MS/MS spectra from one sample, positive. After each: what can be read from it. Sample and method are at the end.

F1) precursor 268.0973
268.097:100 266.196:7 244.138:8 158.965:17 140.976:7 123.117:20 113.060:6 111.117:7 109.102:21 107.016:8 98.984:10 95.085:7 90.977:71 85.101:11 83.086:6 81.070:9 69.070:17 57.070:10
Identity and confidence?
Best ion formula, uncertain: C16H14NO3+. This scan alone may not settle the call. RT 338 s.

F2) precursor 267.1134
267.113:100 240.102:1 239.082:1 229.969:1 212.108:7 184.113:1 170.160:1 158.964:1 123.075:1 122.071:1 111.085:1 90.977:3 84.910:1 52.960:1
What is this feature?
Mass differences fit HCN to 240.102, C2H4 to 239.082. Best ion formula, uncertain: C16H15N2O2+. This scan alone may not settle the call. (p = 0.72). RT 269 s.

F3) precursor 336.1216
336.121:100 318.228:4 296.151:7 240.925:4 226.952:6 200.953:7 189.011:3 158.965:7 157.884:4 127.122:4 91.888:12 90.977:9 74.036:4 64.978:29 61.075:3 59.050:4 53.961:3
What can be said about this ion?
Composition C18H19NNaO4+; not identified further. This ion alone may not settle the call. RT 319 s.

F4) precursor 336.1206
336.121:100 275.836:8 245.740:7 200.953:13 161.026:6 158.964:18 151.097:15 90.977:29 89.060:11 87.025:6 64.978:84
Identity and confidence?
Best ion formula, uncertain: C18H19NNaO4+. This ion alone may not settle the call. RT 342 s.

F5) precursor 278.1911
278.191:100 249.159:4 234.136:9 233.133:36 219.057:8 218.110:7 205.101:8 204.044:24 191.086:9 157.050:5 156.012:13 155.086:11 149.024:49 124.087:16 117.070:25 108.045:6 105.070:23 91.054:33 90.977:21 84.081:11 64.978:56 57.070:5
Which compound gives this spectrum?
Mass differences fit C2H7N to 233.133. Composition C20H24N+; not identified further. RT 361 s.

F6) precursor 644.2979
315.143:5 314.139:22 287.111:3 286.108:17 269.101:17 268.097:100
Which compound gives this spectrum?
Ranked ion formulas (unconfirmed): C32H48NNaO9P+ 0.81. If right, neutral C32H48NO9P, [M+Na]+. RT 278 s.

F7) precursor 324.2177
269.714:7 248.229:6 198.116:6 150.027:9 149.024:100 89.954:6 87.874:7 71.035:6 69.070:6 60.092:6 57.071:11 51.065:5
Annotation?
Ion C18H30NO4+, likely [M+NH4]+ of C18H26O4; structure open. Likely class: Benzene and substituted derivatives. This scan alone may not settle the call. (p = 0.91). RT 346 s.
Possible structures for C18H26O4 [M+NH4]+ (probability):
  CC(C)CCCOC(=O)c1ccccc1C(=O)OCC(C)C 8%
  1-O-hexyl 2-O-(2-methylpropyl) benzene-1,2-dicarboxylate, CCCCCCOC(=O)c1ccccc1C(=O)OCC(C)C 5%
  none of these 87%

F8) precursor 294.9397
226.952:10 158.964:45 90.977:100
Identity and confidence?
Likely inorganic or metal-containing ion. (p = 0.80). RT 359 s.

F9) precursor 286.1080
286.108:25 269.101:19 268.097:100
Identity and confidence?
Mass differences fit H2O to 268.097. Likely Coumarin 343, O=C(O)c1cc2cc3c4c(c2oc1=O)CCCN4CCC3 (C16H15NO4, [M+H]+). Likely class: Coumarins and derivatives. (p = 0.82). RT 265 s.
Possible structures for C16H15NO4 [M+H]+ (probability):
  Coumarin 343, O=C(O)c1cc2cc3c4c(c2oc1=O)CCCN4CCC3 82%
  none of these 18%

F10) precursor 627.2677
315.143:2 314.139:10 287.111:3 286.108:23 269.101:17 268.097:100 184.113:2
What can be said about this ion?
Ranked ion formulas (unconfirmed): C31H39N4O10+ 0.11. RT 279 s.

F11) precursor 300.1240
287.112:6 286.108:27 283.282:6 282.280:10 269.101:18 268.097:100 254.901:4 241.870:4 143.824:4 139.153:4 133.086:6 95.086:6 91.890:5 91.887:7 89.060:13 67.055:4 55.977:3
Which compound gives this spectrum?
Mass differences fit CH4O to 268.097. Ion C17H18NO4+, likely [M+H]+ of C17H17NO4; structure open. This scan alone may not settle the call. (p = 0.90). RT 303 s.
Possible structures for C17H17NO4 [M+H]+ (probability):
  COC(=O)c1cc2cc3c4c(c2oc1=O)CCCN4CCC3 (in silico) 15%
  COC(=O)c1cc2c([nH]c1=O)-c1cc(C)ccc1OCC2C 7%
  none of these 78%

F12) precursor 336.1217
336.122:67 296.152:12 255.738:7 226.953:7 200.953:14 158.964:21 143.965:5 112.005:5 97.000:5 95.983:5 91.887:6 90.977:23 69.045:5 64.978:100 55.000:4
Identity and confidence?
Composition C18H19NNaO4+; not identified further. This ion alone may not settle the call. Much of the strong signal is not assigned to this ion. RT 376 s.

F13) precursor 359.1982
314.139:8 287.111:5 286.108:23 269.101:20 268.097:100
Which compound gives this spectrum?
Composition C20H27N2O4+; not identified further. Much of the strong signal is not assigned to this ion. RT 278 s.

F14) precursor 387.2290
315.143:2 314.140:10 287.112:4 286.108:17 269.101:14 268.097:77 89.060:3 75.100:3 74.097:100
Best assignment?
Ion C22H31N2O4+, likely [M+H]+ of C22H30N2O4; structure open. (p = 0.90). RT 284 s.

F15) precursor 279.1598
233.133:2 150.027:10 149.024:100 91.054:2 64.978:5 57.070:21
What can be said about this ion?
Tentatively Dibutyl phthalate, CCCCOC(=O)c1ccccc1C(=O)OCCCC or a related isomer (C16H22O4, [M+H]+). Likely class: Benzene and substituted derivatives. (p = 0.55). RT 344 s.
Possible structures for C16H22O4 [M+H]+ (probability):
  Dibutyl phthalate, CCCCOC(=O)c1ccccc1C(=O)OCCCC 55%
  Diisobutyl phthalate, CC(C)COC(=O)c1ccccc1C(=O)OCC(C)C 11%
  none of these 34%

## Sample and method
Instrument: Q Exactive
This injection: run type: pooled QC; method: Q Exactive, C18 reverse phase, positive mode
Project: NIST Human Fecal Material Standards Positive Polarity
